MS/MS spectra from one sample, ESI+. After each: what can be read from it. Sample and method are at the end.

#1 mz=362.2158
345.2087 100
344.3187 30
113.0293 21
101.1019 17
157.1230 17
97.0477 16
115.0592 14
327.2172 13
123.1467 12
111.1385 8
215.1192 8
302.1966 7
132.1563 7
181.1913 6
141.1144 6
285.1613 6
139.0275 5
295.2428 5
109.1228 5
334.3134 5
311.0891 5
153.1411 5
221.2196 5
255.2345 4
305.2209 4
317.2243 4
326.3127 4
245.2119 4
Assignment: The ion is C17H32NO7+. A better scan would help confirm this. Retention time: 6.3 min.

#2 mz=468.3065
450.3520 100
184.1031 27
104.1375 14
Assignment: Best ion formula, uncertain: C22H47NO7P+. Some main peaks are unassigned, so the spectrum may be mixed. Retention time: 6.3 min.

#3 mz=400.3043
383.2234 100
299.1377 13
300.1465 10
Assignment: Best ion formula, uncertain: C22H42NO5+. A better scan would help confirm this. Some main peaks are unassigned, so the spectrum may be mixed. Retention time: 6.3 min.

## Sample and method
Organism: Homo sapiens
Instrument: LTQ Velos ETD
Method: LC-MS/MS lipidomics positive mode
Clinical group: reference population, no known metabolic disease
Material: blood plasma
Project: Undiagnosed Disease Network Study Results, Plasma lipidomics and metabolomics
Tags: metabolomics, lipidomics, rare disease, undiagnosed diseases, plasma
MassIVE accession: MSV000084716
